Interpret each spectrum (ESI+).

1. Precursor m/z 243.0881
Big peaks [over 50%] at m/z 243.088 [C12H11N4O2+ (precursor)].
Mid-size peaks [10 to 50%] at m/z 172.087 [C10H10N3+ (C2HNO2 lost)].
Small peaks [up to 10%] at m/z 57.070, 60.081, 62.060, 72.081, 81.070, 83.049 [C5H7O+], 99.045 [C5H7O2+], 123.081, 123.117, 133.101, 139.112, 169.086, 173.090, 198.067 [C11H8N3O+ (CH3NO lost)], 200.082 [C11H10N3O+ (HNCO lost)], 209.117, 216.077 [C11H10N3O2+ (HCN lost)], 217.081, 218.093, 236.286.
Identity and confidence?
[M+H]+ of C12H10N4O2; best candidate, uncertain: lumichrome, Cc1cc2nc3[nH]c(=O)[nH]c(=O)c3nc2cc1C. Estimated probability 0.56. Eluted at 0.8 min.
Structure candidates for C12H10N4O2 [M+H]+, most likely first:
- 0.56 lumichrome, Cc1cc2nc3[nH]c(=O)[nH]c(=O)c3nc2cc1C
- 0.44 something else

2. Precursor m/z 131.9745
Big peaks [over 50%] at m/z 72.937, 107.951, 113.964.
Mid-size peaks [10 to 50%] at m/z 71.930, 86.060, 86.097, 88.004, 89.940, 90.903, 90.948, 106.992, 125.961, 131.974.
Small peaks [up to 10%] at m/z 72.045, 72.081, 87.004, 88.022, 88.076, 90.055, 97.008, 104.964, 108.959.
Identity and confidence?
Likely inorganic or metal-containing ion. Estimated probability 0.80. Eluted at 1.2 min.

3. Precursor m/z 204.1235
Big peaks [over 50%] at m/z 109.065 [C7H9O+ (C2H9NO3 lost)], 144.045, 169.086 [C9H13O3+ (H2O + NH3 lost)].
Mid-size peaks [10 to 50%] at m/z 81.070 [C6H9+], 85.029 [C4H5O2+], 90.977, 111.044 [C6H7O2+ (C3H11NO2 lost)], 123.081 [C8H11O+ (CH7NO3 lost)], 128.951, 138.055, 141.091 [C8H13O2+ (CH5NO2 lost)], 163.940, 176.972, 178.121, 187.097 [C9H15O4+ (NH3 lost)], 204.123 [C9H18NO4+ (precursor)].
Small peaks [up to 10%] at m/z 60.081, 84.045, 87.044 [C4H7O2+], 145.048, 146.961, 146.982.
What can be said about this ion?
C9H18NO4+; most likely C9H14O4 as [M+NH4]+. No structure assigned. Estimated probability 0.90. Eluted at 2.1 min.
Structure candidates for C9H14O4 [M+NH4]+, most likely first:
- 0.35 1,1-Cyclopentanediacetic acid, O=C(O)CC1(CC(=O)O)CCCC1
- 0.65 something else

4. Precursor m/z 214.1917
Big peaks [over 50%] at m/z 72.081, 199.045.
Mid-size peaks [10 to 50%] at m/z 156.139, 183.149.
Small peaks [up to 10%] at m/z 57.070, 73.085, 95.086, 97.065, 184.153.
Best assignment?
Mass differences fit CH5N to 183.149. Low-mass fragments fit 156.139 C9H18NO+, 97.065 C6H9O+, 72.081 C4H10N+. Eluted at 3.0 min.

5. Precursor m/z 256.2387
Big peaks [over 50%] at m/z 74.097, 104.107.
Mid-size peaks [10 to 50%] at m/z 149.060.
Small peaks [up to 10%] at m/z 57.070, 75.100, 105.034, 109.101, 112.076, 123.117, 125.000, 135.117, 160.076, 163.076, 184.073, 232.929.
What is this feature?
Ranked ion formulas (unconfirmed): C14H30N3O+, score 0.31. Low-mass fragments fit 112.076 C6H10NO+, 104.107 C5H14NO+, 74.097 C4H12N+, 57.070 C4H9+. Possible markers: 104.107 (choline). Eluted at 3.1 min.

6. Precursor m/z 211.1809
Big peaks [over 50%] at m/z 72.081 [C4H10N+], 105.034 [C7H5O+], 149.060.
Mid-size peaks [10 to 50%] at m/z 81.070 [C6H9+].
Small peaks [up to 10%] at m/z 69.070 [C5H9+], 73.040 [C2H5N2O+], 80.948, 83.086 [C6H11+], 85.101 [C6H13+], 93.070 [C7H9+], 100.112 [C6H14N+], 107.086 [C8H11+], 109.065 [C7H9O+], 109.101 [C8H13+], 121.101 [C9H13+ (C3H10N2O lost)], 135.117 [C10H15+ (C2H8N2O lost)], 137.096 [C9H13O+ (C3H10N2 lost)], 149.133 [C11H17+ (CH6N2O lost)], 150.063, 151.112 [C10H15O+ (C2H8N2 lost)], 166.159 [C11H20N+ (CH3NO lost)], 184.170 [C11H22NO+ (HCN lost)].
Best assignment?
C12H23N2O+; most likely C12H22N2O as [M+H]+. No structure assigned. Estimated probability 0.81. Eluted at 3.3 min.

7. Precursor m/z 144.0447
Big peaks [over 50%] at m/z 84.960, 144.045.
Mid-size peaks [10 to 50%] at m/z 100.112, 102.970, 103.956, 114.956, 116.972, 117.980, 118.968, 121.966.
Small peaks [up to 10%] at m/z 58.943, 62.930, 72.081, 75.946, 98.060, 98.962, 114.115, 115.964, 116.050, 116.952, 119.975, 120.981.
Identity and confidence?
Tentative composition C9H6NO+. Possibly formed in the source. Much of the strong signal is not assigned to this ion. Eluted at 3.4 min.

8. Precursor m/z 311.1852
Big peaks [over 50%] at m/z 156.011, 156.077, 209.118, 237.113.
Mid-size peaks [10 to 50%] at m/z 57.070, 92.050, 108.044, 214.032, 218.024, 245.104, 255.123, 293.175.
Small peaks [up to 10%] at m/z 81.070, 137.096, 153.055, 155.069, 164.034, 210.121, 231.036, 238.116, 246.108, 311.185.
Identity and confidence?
Tentative composition C17H27O5+. A better scan would help confirm this. Eluted at 3.6 min.

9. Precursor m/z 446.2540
Big peaks [over 50%] at m/z 119.086 [C9H11+].
Mid-size peaks [10 to 50%] at m/z 120.089, 133.065 [C9H9O+], 135.081 [C9H11O+].
Small peaks [up to 10%] at m/z 63.089, 69.034, 81.070 [C6H9+], 83.049 [C5H7O+], 99.044 [C5H7O2+], 102.092, 107.086 [C8H11+], 123.117 [C9H15+], 132.862, 143.094, 147.065, 152.906, 190.165, 197.888, 244.733, 372.880.
Best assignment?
C25H36NO6+; most likely C25H32O6 as [M+NH4]+. No structure assigned. Estimated probability 0.86. Eluted at 3.7 min.
Structure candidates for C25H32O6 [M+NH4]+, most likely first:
- 0.13 Cc1ccc(C2OC(C(O)CO)C3OC(c4ccc(C)c(C)c4)OC(C)C3O2)cc1C
- 0.09 Cc1ccc(C2OC3COC(c4ccc(C(C)C)cc4)OC3C(C(O)CO)O2)cc1C
- 0.05 Cc1ccc(C2OCC3OC(c4ccc(C(C)C)cc4)OC(C(O)CO)C3O2)cc1C
- 0.73 something else

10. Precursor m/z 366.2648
Big peaks [over 50%] at m/z 219.175 [C15H23O+].
Mid-size peaks [10 to 50%] at m/z 57.034 [C3H5O+], 59.050 [C3H7O+], 72.081 [C4H10N+], 87.044 [C4H7O2+], 220.178, 236.175, 305.213 [C19H29O3+ (C2H7NO lost)], 366.264 [C21H36NO4+ (precursor)].
Small peaks [up to 10%] at m/z 65.968, 81.070 [C6H9+], 93.125, 99.081 [C6H11O+], 101.897, 120.871, 135.150, 188.102, 200.126, 290.223, 316.159, 331.790, 352.762.
What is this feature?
C21H36NO4+; most likely C21H35NO4 as [M+H]+. No structure assigned. Estimated probability 0.77. Eluted at 4.1 min.
Structure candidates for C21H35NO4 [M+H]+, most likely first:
- 0.11 CC(=O)OCCN(CCO)Cc1cc(C(C)(C)C)c(O)c(C(C)(C)C)c1 (in silico)
- 0.89 something else

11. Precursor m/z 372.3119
Big peaks [over 50%] at m/z 85.029 [C4H5O2+].
Mid-size peaks [10 to 50%] at m/z 57.070 [C4H9+], 71.086 [C5H11+], 81.070 [C6H9+], 95.086 [C7H11+], 97.065 [C6H9O+], 121.101 [C9H13+], 125.060 [C7H9O2+], 136.112 [C9H14N+], 137.096 [C9H13O+], 155.107 [C9H15O2+], 163.076 [C10H11O2+], 164.107 [C10H14NO+], 182.118 [C10H16NO2+], 183.065, 185.081 [C9H13O4+], 200.129 [C10H18NO3+], 225.076, 332.108, 350.118, 351.124, 372.310 [C21H42NO4+ (precursor)].
Best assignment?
Tentative composition C21H42NO4+. Estimated probability 0.53. Eluted at 4.8 min.

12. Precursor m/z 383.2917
Big peaks [over 50%] at m/z 133.065 [C9H9O+], 194.118 [C11H16NO2+].
Mid-size peaks [10 to 50%] at m/z 71.086 [C5H11+], 89.060, 119.086 [C9H11+], 121.101 [C9H13+], 149.096 [C10H13O+], 166.123 [C10H16NO+], 167.107 [C10H15O2+], 176.107 [C11H14NO+], 195.121, 212.128 [C11H18NO3+].
Small peaks [up to 10%] at m/z 57.070 [C4H9+], 74.097 [C4H12N+], 84.081 [C5H10N+], 85.101 [C6H13+], 123.081 [C8H11O+], 133.086, 134.096 [C9H12N+], 148.112 [C10H14N+], 208.909, 286.169.
What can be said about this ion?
C21H39N2O4+; most likely C21H35NO4 as [M+NH4]+. No structure assigned. Estimated probability 0.88. Eluted at 4.9 min.

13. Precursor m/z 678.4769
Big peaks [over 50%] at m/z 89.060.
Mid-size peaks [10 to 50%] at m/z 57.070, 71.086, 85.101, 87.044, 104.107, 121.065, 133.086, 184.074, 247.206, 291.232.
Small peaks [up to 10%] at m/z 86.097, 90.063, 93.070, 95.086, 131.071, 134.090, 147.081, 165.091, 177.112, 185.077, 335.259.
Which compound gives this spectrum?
Low-mass fragments fit 133.086 C6H13O3+, 131.071 C6H11O3+, 121.065 C8H9O+, 104.107 C5H14NO+, 95.086 C7H11+, 89.060 C4H9O2+, 87.044 C4H7O2+, 86.097 C5H12N+, 85.101 C6H13+, 71.086 C5H11+, 57.070 C4H9+. Possible markers: 133.086 (polyethylene glycol unit), 89.060 (polyethylene glycol unit). Eluted at 5.6 min.

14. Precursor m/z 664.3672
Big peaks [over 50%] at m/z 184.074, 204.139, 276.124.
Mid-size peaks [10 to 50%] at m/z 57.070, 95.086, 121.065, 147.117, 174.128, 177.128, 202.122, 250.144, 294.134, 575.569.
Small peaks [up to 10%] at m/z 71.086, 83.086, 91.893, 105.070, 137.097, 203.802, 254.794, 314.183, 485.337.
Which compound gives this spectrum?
Ranked ion formulas (unconfirmed): C28H59NO14P+, score 0.29; C33H55NNaO11+, score 0.11. Low-mass fragments fit 174.128 C12H16N+, 147.117 C11H15+, 137.097 C9H13O+, 121.065 C8H9O+, 105.070 C8H9+, 95.086 C7H11+, 83.086 C6H11+, 71.086 C5H11+, 57.070 C4H9+. Eluted at 6.2 min.

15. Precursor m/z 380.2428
Big peaks [over 50%] at m/z 176.107 [C11H14NO+], 178.123 [C11H16NO+], 250.108 [C13H16NO4+].
Mid-size peaks [10 to 50%] at m/z 57.070 [C4H9+], 81.070 [C6H9+], 89.060, 95.086 [C7H11+], 107.049 [C7H7O+], 109.101 [C8H13+], 133.086, 136.076 [C8H10NO+], 149.096 [C10H13O+], 151.112 [C10H15O+], 154.086 [C8H12NO2+], 179.126, 195.123 [C8H19O5+], 201.091 [C13H13O2+], 204.102 [C12H14NO2+], 222.113 [C12H16NO3+], 251.111, 268.118 [C13H18NO5+].
Small peaks [up to 10%] at m/z 93.070 [C7H9+].
What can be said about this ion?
C21H34NO5+; most likely C21H33NO5 as [M+H]+. No structure assigned. Estimated probability 0.83. Eluted at 6.3 min.

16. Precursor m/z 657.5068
Big peaks [over 50%] at m/z 57.070 [C4H9+], 71.086 [C5H11+], 81.070 [C6H9+], 95.086 [C7H11+].
Mid-size peaks [10 to 50%] at m/z 67.055 [C5H7+], 69.070 [C5H9+], 83.086 [C6H11+], 85.101 [C6H13+], 109.101 [C8H13+], 123.117 [C9H15+], 127.112 [C8H15O+], 155.143 [C10H19O+], 183.174 [C12H23O+], 292.155, 323.186 [C18H27O5+], 377.267 [C21H38NaO4+], 383.317 [C23H43O4+], 439.378 [C27H51O4+], 440.381, 467.410 [C29H55O4+], 468.413.
Small peaks [up to 10%] at m/z 163.112 [C11H15O+].
What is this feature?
Tentative composition C39H70NaO6+. Estimated probability 0.60. Eluted at 6.3 min.

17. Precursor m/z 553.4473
Big peaks [over 50%] at m/z 109.065 [C7H9O+], 181.050 [C9H9O4+].
Mid-size peaks [10 to 50%] at m/z 57.070 [C4H9+], 71.086 [C5H11+], 153.055 [C8H9O3+], 199.060 [C9H11O5+].
Small peaks [up to 10%] at m/z 79.055 [C6H7+], 81.070 [C6H9+], 89.060, 91.058, 110.068, 137.060 [C8H9O2+], 155.071 [C8H11O3+], 182.053, 204.139, 277.180, 304.191, 322.202, 355.071.
Best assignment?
C33H61O6+; most likely C33H60O6 as [M+H]+. No structure assigned. Estimated probability 0.71. Eluted at 6.5 min.
Structure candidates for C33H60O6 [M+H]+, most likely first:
- 0.07 tris(2-ethylhexyl) cyclohexane-1,2,4-tricarboxylate, CCCCC(CC)COC(=O)C1CCC(C(=O)OCC(CC)CCCC)C(C(=O)OCC(CC)CCCC)C1
- 0.04 trioctyl cyclohexane-1,2,4-tricarboxylate, CCCCCCCCOC(=O)C1CCC(C(=O)OCCCCCCCC)C(C(=O)OCCCCCCCC)C1
- 0.04 tris(2-ethylhexyl) cyclohexane-1,2,3-tricarboxylate, CCCCC(CC)COC(=O)C1CCCC(C(=O)OCC(CC)CCCC)C1C(=O)OCC(CC)CCCC
- 0.04 tris(6-methylheptyl) cyclohexane-1,3,5-tricarboxylate, CC(C)CCCCCOC(=O)C1CC(C(=O)OCCCCCC(C)C)CC(C(=O)OCCCCCC(C)C)C1
- 0.81 something else

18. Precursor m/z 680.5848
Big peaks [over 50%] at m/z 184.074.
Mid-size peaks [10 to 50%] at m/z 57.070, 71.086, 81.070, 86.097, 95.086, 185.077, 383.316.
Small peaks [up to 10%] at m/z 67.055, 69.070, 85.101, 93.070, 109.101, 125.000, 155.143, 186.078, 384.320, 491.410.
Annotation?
Low-mass fragments fit 155.143 C10H19O+, 95.086 C7H11+, 86.097 C5H12N+, 85.101 C6H13+, 81.070 C6H9+, 71.086 C5H11+, 67.055 C5H7+, 57.070 C4H9+. Eluted at 6.7 min.

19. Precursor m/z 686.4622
Big peaks [over 50%] at m/z 279.123 [C15H19O5+].
Mid-size peaks [10 to 50%] at m/z 83.049 [C5H7O+], 107.049 [C7H7O+], 149.060 [C9H9O2+], 163.112 [C11H15O+], 219.175 [C15H23O+], 280.126, 335.186 [C19H27O5+], 445.186 [C24H29O8+].
Small peaks [up to 10%] at m/z 57.070 [C4H9+], 95.086, 173.081 [C8H13O4+], 205.123 [C13H17O2+], 220.178, 337.201, 446.189.
Identity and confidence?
C40H64NO8+; most likely C40H60O8 as [M+NH4]+. No structure assigned. Class: Benzene and substituted derivatives. Estimated probability 0.83. Eluted at 6.8 min.
Structure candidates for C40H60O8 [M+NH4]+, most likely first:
- 0.14 CC(C)(C)c1cc(CCC(=O)OCC2(COC(=O)CCc3cc(C(C)(C)C)c(O)c(C(C)(C)C)c3)COCOC2)cc(C(C)(C)C)c1O (in silico)
- 0.05 CC(COC=O)(COC(=O)CCc1cc(C(C)(C)C)c(O)c(C(C)(C)C)c1)COC(=O)CCc1cc(C(C)(C)C)c(O)c(C(C)(C)C)c1
- 0.81 something else

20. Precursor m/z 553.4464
Big peaks [over 50%] at m/z 109.065 [C7H9O+], 181.050 [C9H9O4+].
Mid-size peaks [10 to 50%] at m/z 57.070 [C4H9+], 71.086 [C5H11+], 121.065 [C8H9O+], 153.055 [C8H9O3+], 199.060 [C9H11O5+], 204.139, 236.128, 276.123, 294.134.
Small peaks [up to 10%] at m/z 79.055 [C6H7+], 81.070 [C6H9+], 110.068, 137.060 [C8H9O2+], 174.128, 182.053, 182.081, 202.123, 208.133, 210.076, 250.144.
What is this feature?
Tentative composition C33H61O6+. Estimated probability 0.73. Eluted at 6.9 min.
Structure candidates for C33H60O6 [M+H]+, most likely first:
- 0.07 tris(2-ethylhexyl) cyclohexane-1,2,4-tricarboxylate, CCCCC(CC)COC(=O)C1CCC(C(=O)OCC(CC)CCCC)C(C(=O)OCC(CC)CCCC)C1
- 0.04 trioctyl cyclohexane-1,2,4-tricarboxylate, CCCCCCCCOC(=O)C1CCC(C(=O)OCCCCCCCC)C(C(=O)OCCCCCCCC)C1
- 0.04 tris(2-ethylhexyl) cyclohexane-1,2,3-tricarboxylate, CCCCC(CC)COC(=O)C1CCCC(C(=O)OCC(CC)CCCC)C1C(=O)OCC(CC)CCCC
- 0.04 tris(6-methylheptyl) cyclohexane-1,3,5-tricarboxylate, CC(C)CCCCCOC(=O)C1CC(C(=O)OCCCCCC(C)C)CC(C(=O)OCCCCCC(C)C)C1
- 0.81 something else

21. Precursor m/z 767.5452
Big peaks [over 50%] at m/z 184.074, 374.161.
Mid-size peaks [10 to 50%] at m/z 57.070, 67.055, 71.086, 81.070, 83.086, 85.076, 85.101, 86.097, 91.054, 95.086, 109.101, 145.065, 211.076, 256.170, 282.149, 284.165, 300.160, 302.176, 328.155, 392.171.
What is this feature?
Low-mass fragments fit 109.101 C8H13+, 95.086 C7H11+, 91.054 C7H7+, 86.097 C5H12N+, 85.101 C6H13+, 85.076 C4H9N2+, 83.086 C6H11+, 81.070 C6H9+, 71.086 C5H11+, 67.055 C5H7+, 57.070 C4H9+. Possible markers: 91.054 (benzyl or tropylium). Eluted at 7.1 min.

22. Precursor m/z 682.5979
Big peaks [over 50%] at m/z 57.070 [C4H9+], 71.086 [C5H11+], 81.070 [C6H9+], 95.086 [C7H11+], 308.150.
Mid-size peaks [10 to 50%] at m/z 67.055 [C5H7+], 69.070 [C5H9+], 83.086 [C6H11+], 85.101 [C6H13+], 109.101 [C8H13+], 149.060 [C9H9O2+], 155.143 [C10H19O+], 216.139 [C14H18NO+], 234.149 [C14H20NO2+], 239.055, 244.133 [C15H18NO2+], 262.144 [C15H20NO3+], 290.139, 364.213, 383.316 [C23H43O4+], 384.320, 493.426 [C31H57O4+].
Best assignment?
The ion is C41H80NO6+. Estimated probability 0.96. Eluted at 7.3 min.

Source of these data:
Sample origin: Mus musculus
MS platform: Q Exactive
Sample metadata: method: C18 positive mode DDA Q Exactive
Project: Maternal Infant Mouse Antibiotics
Keywords: antibiotics, milk
MassIVE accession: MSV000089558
